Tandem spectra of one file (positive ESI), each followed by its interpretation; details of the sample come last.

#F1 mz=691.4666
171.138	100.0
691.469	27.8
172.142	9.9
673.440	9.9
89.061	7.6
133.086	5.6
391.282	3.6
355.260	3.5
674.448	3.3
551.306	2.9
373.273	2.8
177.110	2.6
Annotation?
Ion formula probably C32H68NO14+. What was isolated is the M+1 isotope of that ion. Estimated probability 0.63. Retention 306 s.

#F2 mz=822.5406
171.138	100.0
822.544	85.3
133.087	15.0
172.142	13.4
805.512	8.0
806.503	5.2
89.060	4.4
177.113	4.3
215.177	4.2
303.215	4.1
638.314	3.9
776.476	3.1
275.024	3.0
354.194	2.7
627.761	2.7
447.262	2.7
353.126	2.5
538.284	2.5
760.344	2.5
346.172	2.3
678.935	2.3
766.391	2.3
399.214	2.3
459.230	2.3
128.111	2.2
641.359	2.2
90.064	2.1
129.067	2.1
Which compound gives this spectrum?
Tentatively CCCCCCCC(=O)OCCOCCOCCOCCOCCOCCOCCOCCOCCOCCOCCOCCOCCOCCOCCO (C38H76O17, [M+NH4]+). Likely class: Fatty Acyls. Estimated probability 0.70. Retention 308 s.
Peaks:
  89.060 C4H9O2+
  171.138 C10H19O2+
  177.113 C8H17O4+
  303.215 C16H31O5+
  805.512 C38H77O17+ loss of NH3
  822.544 C38H80NO17+ precursor
Possible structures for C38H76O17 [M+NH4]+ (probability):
  0.70 CCCCCCCC(=O)OCCOCCOCCOCCOCCOCCOCCOCCOCCOCCOCCOCCOCCOCCOCCO
  0.04 CCCCC(CC)C(=O)OCCOCCOCCOCCOCCOCCOCCOCCOCCOCCOCCOCCOCCOCCOCCO
  0.26 something else

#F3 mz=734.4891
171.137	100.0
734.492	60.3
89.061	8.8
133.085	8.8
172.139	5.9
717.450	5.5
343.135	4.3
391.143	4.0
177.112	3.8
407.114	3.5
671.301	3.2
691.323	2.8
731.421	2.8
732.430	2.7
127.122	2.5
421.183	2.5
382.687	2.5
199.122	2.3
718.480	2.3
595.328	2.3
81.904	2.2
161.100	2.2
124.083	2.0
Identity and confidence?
Tentatively CCCCCCCC(=O)OCCOCCOCCOCCOCCOCCOCCOCCOCCOCCOCCOCCOCCO (C34H68O15, [M+NH4]+). Likely class: Fatty Acyls. This scan alone may not settle the call. Estimated probability 0.69. Retention 307 s.
Peaks:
  171.137 C10H19O2+
  734.492 C34H72NO15+ precursor
Possible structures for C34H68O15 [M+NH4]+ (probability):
  0.69 CCCCCCCC(=O)OCCOCCOCCOCCOCCOCCOCCOCCOCCOCCOCCOCCOCCO
  0.03 CCCCC(CC)C(=O)OCCOCCOCCOCCOCCOCCOCCOCCOCCOCCOCCOCCOCCO
  0.28 something else

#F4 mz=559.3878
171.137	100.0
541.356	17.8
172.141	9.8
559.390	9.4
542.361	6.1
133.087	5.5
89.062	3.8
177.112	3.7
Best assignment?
Formula candidates: C36H51N2O3+ (score 0.41, explains 69%). Retention 304 s.

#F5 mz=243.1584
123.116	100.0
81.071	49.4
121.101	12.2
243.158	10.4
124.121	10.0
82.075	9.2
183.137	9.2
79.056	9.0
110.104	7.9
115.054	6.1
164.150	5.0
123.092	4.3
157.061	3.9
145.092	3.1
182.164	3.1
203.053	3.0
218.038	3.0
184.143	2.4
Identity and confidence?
Ion C13H23O4+, likely [M+H]+ of C13H22O4; structure open. This scan alone may not settle the call. Estimated probability 0.88. Retention 305 s.
Peaks:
  81.071 C6H9+ loss of C7H14O4
  115.054 C9H7+ loss of C4H16O4
  121.101 C9H13+ loss of C4H10O4
  123.116 C9H15+ loss of C4H8O4
  183.137 C11H19O2+ loss of C2H4O2
  243.158 C13H23O4+ precursor

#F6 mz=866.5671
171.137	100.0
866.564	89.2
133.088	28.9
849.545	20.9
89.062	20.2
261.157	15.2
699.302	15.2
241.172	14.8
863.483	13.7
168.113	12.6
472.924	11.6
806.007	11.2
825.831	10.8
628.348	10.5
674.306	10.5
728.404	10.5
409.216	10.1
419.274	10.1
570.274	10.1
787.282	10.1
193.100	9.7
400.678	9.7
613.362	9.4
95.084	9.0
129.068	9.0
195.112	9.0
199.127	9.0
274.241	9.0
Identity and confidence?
Ion formula probably C40H84NO18+. Likely class: Fatty Acyls. This scan alone may not settle the call. Estimated probability 0.88. Retention 308 s.
Peaks:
  171.137 C10H19O2+
  409.216 C29H29O2+
  419.274 C32H35+
  849.545 C40H81O18+ loss of NH3
  866.564 C40H84NO18+ precursor

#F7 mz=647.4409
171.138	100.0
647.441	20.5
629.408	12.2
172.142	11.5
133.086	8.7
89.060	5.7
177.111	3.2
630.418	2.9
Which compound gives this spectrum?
Fragments with one fitting formula: 171.138 C10H19O2+, 89.060 C4H9O2+. Retention 304 s.

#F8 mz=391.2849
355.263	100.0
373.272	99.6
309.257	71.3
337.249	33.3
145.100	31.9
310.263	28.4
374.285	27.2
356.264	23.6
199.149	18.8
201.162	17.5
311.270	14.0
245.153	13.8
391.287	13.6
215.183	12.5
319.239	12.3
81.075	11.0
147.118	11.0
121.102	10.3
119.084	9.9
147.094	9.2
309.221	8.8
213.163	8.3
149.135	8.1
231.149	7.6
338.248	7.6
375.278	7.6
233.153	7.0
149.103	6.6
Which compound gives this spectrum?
Tentatively 12-Ketolithocholic acid, CC(CCC(=O)O)C1CCC2C3CCC4CC(O)CCC4(C)C3CC(=O)C12C (C24H38O4, [M+H]+). Likely class: Steroids and steroid derivatives. Estimated probability 0.57. Retention 309 s.
Peaks:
  145.100 C11H13+
  199.149 C15H19+ loss of C9H20O4
  201.162 C15H21+ loss of C9H18O4
  213.163 C16H21+ loss of C8H18O4
  233.153 C15H21O2+ loss of C9H18O2
  245.153 C16H21O2+ loss of C8H18O2
  309.221 C22H29O+ loss of C2H10O3
  309.257 C23H33+ loss of CH6O4
  355.263 C24H35O2+ loss of 2 H2O
  373.272 C24H37O3+ loss of H2O
  391.287 C24H39O4+ precursor
Possible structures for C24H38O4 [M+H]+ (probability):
  0.57 12-Ketolithocholic acid, CC(CCC(=O)O)C1CCC2C3CCC4CC(O)CCC4(C)C3CC(=O)C12C
  0.07 CC(CCC(=O)O)C1CCC2C3CCC4CCCCC4(C)C3C(=O)C(O)C12C
  0.04 3beta-Hydroxy-11-oxo-5beta-cholan-24-oic Acid, CC(CCC(=O)O)C1CCC2C3CCC4CC(O)CCC4(C)C3C(=O)CC12C
  0.04 3a,7k-chenodeoxy-cholic-acid, CC(CCC(=O)O)C1CCC2C3C(=O)CC4CC(O)CCC4(C)C3CCC12C
  0.04 7beta-Hydroxy-12-oxo-5beta-cholan-24-oic Acid, CC(CCC(=O)O)C1CCC2C3C(O)CC4CCCCC4(C)C3CC(=O)C12C
  0.24 something else

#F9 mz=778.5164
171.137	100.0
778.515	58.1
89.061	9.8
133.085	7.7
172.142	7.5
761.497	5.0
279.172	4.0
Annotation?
Ion formula probably C36H76NO16+. This ion alone may not settle the call. Estimated probability 0.90. Retention 307 s.
Peaks:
  171.137 C10H19O2+
  778.515 C36H76NO16+ precursor

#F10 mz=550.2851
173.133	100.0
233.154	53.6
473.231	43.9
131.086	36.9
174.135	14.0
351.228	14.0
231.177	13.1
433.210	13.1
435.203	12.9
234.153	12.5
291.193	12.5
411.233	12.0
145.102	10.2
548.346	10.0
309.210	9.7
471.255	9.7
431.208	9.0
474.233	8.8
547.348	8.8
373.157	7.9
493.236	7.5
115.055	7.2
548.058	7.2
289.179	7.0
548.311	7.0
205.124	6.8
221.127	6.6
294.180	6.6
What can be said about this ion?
Ion formula probably C25H44NO12+. This scan alone may not settle the call. Estimated probability 0.88. Retention 309 s.
Peaks:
  115.055 C9H7+
  131.086 C10H11+
  173.133 C13H17+
  233.154 C15H21O2+
  289.179 C18H25O3+
  431.208 C24H31O7+ loss of CH13NO5
  433.210 C23H31NO7+•
  435.203 C23H31O8+ loss of C2H13NO4

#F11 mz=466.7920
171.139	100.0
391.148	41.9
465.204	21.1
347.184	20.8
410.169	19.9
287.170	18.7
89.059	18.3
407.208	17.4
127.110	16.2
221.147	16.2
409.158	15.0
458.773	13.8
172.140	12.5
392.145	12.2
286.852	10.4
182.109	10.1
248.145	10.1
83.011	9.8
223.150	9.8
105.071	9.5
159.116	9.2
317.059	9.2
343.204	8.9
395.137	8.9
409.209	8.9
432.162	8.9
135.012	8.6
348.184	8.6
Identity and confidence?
Fragments with one fitting formula: 171.139 C10H19O2+, 105.071 C8H9+, 89.059 C4H9O2+. Possible markers: 89.059 (polyethylene glycol unit). Retention 309 s.

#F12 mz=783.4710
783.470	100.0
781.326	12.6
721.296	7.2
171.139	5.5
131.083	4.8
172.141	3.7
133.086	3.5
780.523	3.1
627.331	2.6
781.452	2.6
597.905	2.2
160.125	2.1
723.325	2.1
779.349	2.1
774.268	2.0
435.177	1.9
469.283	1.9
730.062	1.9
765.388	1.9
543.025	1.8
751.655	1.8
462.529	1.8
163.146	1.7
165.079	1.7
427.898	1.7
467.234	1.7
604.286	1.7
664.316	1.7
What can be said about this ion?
Ion formula probably C36H72NaO16+. This scan alone may not settle the call. Retention 308 s.

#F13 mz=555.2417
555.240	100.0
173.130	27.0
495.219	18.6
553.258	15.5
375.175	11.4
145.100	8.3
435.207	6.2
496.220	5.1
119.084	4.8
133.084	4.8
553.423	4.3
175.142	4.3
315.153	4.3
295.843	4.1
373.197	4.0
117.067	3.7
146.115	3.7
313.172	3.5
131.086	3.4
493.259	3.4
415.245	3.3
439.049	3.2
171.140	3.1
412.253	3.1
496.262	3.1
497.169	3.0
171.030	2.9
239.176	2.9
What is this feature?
Ion formula probably C25H40NaO12+. Estimated probability 0.83. Retention 308 s.
Peaks:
  131.086 C10H11+
  145.100 C11H13+
  373.197 C20H30NaO5+ loss of C5H10O7
  375.175 C19H28NaO6+ loss of C6H12O6
  415.245 C23H36NaO5+ loss of C2H4O7
  495.219 C23H36NaO10+ loss of C2H4O2
  555.240 C25H40NaO12+ precursor

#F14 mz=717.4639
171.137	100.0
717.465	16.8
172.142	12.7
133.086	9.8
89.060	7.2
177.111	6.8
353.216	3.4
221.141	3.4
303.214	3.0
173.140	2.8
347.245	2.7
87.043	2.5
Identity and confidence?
Likely CCCCCCCC(=O)OCCOCCOCCOCCOCCOCCOCCOCCOCCOCCOCCOCCOCCO (C34H68O15, [M+H]+). Likely class: Fatty Acyls. Estimated probability 0.73. Retention 306 s.
Peaks:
  89.060 C4H9O2+ (*CCOCCO)
  171.137 C10H19O2+ (*CCOC(=O)CCCCCCC)
  177.111 C8H17O4+ (*CCOCCOCCOCCO)
  717.465 C34H69O15+ precursor
Possible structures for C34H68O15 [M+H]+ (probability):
  0.73 CCCCCCCC(=O)OCCOCCOCCOCCOCCOCCOCCOCCOCCOCCOCCOCCOCCO
  0.27 something else

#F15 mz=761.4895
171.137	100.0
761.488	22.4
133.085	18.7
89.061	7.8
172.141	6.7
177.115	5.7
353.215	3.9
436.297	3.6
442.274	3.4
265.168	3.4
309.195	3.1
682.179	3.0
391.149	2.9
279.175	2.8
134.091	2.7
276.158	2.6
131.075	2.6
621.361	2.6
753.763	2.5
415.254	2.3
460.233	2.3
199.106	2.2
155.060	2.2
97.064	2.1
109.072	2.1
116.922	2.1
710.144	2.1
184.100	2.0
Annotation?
Tentatively CCCCCCCC(=O)OCCOCCOCCOCCOCCOCCOCCOCCOCCOCCOCCOCCOCCOCCO (C36H72O16, [M+H]+). Likely class: Fatty Acyls. Estimated probability 0.65. Retention 307 s.
Peaks:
  171.137 C10H19O2+
  761.488 C36H73O16+ precursor
Possible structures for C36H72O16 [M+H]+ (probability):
  0.65 CCCCCCCC(=O)OCCOCCOCCOCCOCCOCCOCCOCCOCCOCCOCCOCCOCCOCCO
  0.06 CCCCC(CC)C(=O)OCCOCCOCCOCCOCCOCCOCCOCCOCCOCCOCCOCCOCCOCCO
  0.29 something else

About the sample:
Source: Homo sapiens
Mass spectrometer: maXis impact HD
Preparation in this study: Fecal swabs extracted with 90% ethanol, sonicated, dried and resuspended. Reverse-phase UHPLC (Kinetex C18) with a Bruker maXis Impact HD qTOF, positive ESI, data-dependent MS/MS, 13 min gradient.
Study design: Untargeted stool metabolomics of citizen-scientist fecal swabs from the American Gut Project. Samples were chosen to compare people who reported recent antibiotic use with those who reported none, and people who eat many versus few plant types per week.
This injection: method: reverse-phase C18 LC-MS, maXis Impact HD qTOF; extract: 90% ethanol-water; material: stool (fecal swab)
Title: American Gut Phase 1 - Metabolomics
MassIVE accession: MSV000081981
